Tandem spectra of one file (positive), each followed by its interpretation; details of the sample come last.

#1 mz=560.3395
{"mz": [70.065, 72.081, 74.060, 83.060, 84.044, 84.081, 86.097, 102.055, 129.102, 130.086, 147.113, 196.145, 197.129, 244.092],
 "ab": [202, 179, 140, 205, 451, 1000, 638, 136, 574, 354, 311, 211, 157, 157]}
C24H46N7O8+; most likely C24H45N7O8 as [M+H]+. No structure assigned. Estimated probability 0.76. Observed at 0.6 min.
Peak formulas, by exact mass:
  70.065 C4H8N+
  72.081 C4H10N+
  74.060 C3H8NO+
  83.060 C4H7N2+
  84.044 C4H6NO+
  84.081 C5H10N+
  86.097 C5H12N+
  102.055 C4H8NO2+
  129.102 C6H13N2O+
  130.086 C6H12NO2+
  147.113 C6H15N2O2+
  196.145 C10H18N3O+
  197.129 C10H17N2O2+
  244.092 C9H14N3O5+

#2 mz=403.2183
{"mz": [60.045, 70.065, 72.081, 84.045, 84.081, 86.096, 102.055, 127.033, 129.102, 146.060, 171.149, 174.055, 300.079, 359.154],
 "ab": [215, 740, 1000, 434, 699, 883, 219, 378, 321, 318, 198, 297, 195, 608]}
Tentative composition C17H31N4O7+. This ion alone may not settle the call. Estimated probability 0.85. Observed at 1.2 min.
Peak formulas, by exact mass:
  60.045 C2H6NO+
  70.065 C4H8N+
  72.081 C4H10N+
  84.045 C4H6NO+
  84.081 C5H10N+
  86.096 C5H12N+
  102.055 C4H8NO2+
  129.102 C6H13N2O+
  146.060 C9H8NO+
  171.149 C9H19N2O+
  174.055 C10H8NO2+

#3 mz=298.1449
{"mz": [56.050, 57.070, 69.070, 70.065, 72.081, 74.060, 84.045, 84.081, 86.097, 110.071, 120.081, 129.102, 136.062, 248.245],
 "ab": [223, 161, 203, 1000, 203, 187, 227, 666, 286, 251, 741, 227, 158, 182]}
Small ions: 136.062 C5H6N5+, 129.102 C6H13N2O+, 120.081 C8H10N+, 110.071 C5H8N3+, 86.097 C5H12N+, 84.081 C5H10N+, 84.045 C4H6NO+, 74.060 C3H8NO+, 72.081 C4H10N+, 70.065 C4H8N+, 69.070 C5H9+, 57.070 C4H9+, 56.050 C3H6N+. No formula scored well. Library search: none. Observed at 1.5 min.

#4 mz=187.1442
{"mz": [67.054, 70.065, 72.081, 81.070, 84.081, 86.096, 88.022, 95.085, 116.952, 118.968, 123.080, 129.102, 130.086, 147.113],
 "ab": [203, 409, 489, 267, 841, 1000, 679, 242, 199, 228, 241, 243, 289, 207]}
Tentative composition C9H19N2O2+. Estimated probability 0.52. Observed at 1.8 min.
Peak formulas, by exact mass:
  67.054 C5H7+
  70.065 C4H8N+
  72.081 C4H10N+
  81.070 C6H9+
  84.081 C5H10N+
  86.096 C5H12N+
  95.085 C7H11+ (loss of C2H8N2O2)
  123.080 C8H11O+ (loss of CH8N2O)
  129.102 C6H13N2O+ (loss of C3H6O)
  130.086 C6H12NO2+ (loss of C3H7N)
  147.113 C6H15N2O2+ (loss of C3H4)

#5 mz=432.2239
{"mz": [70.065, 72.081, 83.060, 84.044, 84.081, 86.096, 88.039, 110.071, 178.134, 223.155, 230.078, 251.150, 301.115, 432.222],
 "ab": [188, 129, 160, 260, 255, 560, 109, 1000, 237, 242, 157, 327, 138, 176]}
Tentative composition C21H30N5O5+. Estimated probability 0.75. Observed at 1.9 min.
Peak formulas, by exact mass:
  70.065 C4H8N+
  72.081 C4H10N+
  83.060 C4H7N2+
  84.044 C4H6NO+
  84.081 C5H10N+
  86.096 C5H12N+
  88.039 C3H6NO2+
  110.071 C5H8N3+
  178.134 C10H16N3+
  230.078 C8H12N3O5+
  251.150 C12H19N4O2+
  432.222 precursor

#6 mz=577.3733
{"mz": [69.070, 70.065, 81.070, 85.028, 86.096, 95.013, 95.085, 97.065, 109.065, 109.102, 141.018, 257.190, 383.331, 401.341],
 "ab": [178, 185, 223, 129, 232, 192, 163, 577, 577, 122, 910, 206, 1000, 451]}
Losses from the precursor: C6H8O6 to 401.341. Small ions: 141.018 C6H5O4+, 109.102 C8H13+, 109.065 C7H9O+, 97.065 C6H9O+, 95.085 C7H11+, 95.013 C5H3O2+, 86.096 C5H12N+, 85.028 C4H5O2+, 81.070 C6H9+, 70.065 C4H8N+, 69.070 C5H9+. No formula scored well. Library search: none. Observed at 3.0 min.

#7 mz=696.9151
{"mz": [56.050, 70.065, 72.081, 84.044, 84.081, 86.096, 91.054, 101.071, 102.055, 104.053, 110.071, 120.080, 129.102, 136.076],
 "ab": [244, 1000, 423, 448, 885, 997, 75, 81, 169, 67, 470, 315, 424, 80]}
Small ions: 136.076 C8H10NO+, 129.102 C6H13N2O+, 120.080 C8H10N+, 110.071 C5H8N3+, 102.055 C4H8NO2+, 101.071 C4H9N2O+, 91.054 C7H7+, 86.096 C5H12N+, 84.081 C5H10N+, 84.044 C4H6NO+, 72.081 C4H10N+, 70.065 C4H8N+, 56.050 C3H6N+. No formula scored well. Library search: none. Observed at 6.0 min.

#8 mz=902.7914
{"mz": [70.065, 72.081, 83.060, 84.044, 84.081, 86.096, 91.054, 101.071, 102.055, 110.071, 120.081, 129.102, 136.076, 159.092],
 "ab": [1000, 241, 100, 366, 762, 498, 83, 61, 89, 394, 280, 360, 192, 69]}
Small ions: 136.076 C8H10NO+, 129.102 C6H13N2O+, 120.081 C8H10N+, 110.071 C5H8N3+, 102.055 C4H8NO2+, 101.071 C4H9N2O+, 91.054 C7H7+, 86.096 C5H12N+, 84.081 C5H10N+, 84.044 C4H6NO+, 83.060 C4H7N2+, 72.081 C4H10N+, 70.065 C4H8N+. No formula scored well. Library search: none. Observed at 6.1 min.

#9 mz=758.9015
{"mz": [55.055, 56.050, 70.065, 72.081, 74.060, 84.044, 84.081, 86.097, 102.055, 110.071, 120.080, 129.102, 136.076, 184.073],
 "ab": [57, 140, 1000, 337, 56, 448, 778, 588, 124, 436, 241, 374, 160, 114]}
Small ions: 136.076 C8H10NO+, 129.102 C6H13N2O+, 120.080 C8H10N+, 110.071 C5H8N3+, 102.055 C4H8NO2+, 86.097 C5H12N+, 84.081 C5H10N+, 84.044 C4H6NO+, 74.060 C3H8NO+, 72.081 C4H10N+, 70.065 C4H8N+, 56.050 C3H6N+, 55.055 C4H7+. No formula scored well. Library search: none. Observed at 6.2 min.

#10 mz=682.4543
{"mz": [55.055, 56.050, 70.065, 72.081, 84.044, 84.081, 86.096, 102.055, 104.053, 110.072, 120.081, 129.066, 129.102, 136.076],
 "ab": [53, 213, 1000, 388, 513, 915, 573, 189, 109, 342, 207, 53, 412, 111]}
Small ions: 136.076 C8H10NO+, 129.102 C6H13N2O+, 129.066 C5H9N2O2+, 120.081 C8H10N+, 110.072 C5H8N3+, 102.055 C4H8NO2+, 86.096 C5H12N+, 84.081 C5H10N+, 84.044 C4H6NO+, 72.081 C4H10N+, 70.065 C4H8N+, 56.050 C3H6N+, 55.055 C4H7+. Formula candidates: C36H65N3O7P+ (90% of fragment height). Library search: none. Observed at 6.2 min.

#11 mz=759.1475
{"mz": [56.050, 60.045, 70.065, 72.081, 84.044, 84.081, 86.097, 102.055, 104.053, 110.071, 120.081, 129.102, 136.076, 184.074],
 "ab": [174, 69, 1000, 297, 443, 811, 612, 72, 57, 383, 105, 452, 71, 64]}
Small ions: 136.076 C8H10NO+, 129.102 C6H13N2O+, 120.081 C8H10N+, 110.071 C5H8N3+, 102.055 C4H8NO2+, 86.097 C5H12N+, 84.081 C5H10N+, 84.044 C4H6NO+, 72.081 C4H10N+, 70.065 C4H8N+, 60.045 C2H6NO+, 56.050 C3H6N+. No formula scored well. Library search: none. Observed at 6.2 min.

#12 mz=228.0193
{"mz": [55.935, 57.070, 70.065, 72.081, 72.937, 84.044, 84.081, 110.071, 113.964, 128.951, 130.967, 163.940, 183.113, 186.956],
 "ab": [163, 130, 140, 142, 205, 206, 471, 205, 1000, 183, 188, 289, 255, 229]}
Likely inorganic or metal-containing ion. Estimated probability 0.80. Observed at 6.2 min.

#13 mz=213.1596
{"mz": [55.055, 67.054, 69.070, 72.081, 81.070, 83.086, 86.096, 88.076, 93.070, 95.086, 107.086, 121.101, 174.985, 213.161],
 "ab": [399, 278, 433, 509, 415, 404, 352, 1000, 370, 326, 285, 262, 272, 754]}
C11H21N2O2+; most likely C11H20N2O2 as [M+H]+. No structure assigned. Estimated probability 0.74. Observed at 6.7 min.
Peak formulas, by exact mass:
  55.055 C4H7+
  67.054 C5H7+
  69.070 C5H9+
  72.081 C4H10N+
  81.070 C6H9+
  83.086 C6H11+
  86.096 C5H12N+
  88.076 C4H10NO+
  93.070 C7H9+
  95.086 C7H11+
  107.086 C8H11+
  121.101 C9H13+ (loss of C2H8N2O2)
  213.161 precursor

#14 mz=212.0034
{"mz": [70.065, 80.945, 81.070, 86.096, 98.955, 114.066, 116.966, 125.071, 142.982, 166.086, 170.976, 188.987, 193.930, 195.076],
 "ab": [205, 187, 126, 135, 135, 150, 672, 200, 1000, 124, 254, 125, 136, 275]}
No formula scored well. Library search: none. Observed at 7.5 min.

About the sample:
Organism: Mus musculus
Acquired on: Q Exactive
Study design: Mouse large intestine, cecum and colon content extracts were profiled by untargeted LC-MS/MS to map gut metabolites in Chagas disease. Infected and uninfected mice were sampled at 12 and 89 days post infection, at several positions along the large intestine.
Run details: method: reverse phase C8, positive ESI, Q Exactive Plus, ddMS2; health: healthy; material: cecum tissue; treatment: uninfected control; time: 89 days post infection
Dataset: Mice GIMap Large-Intestine Positive
Repository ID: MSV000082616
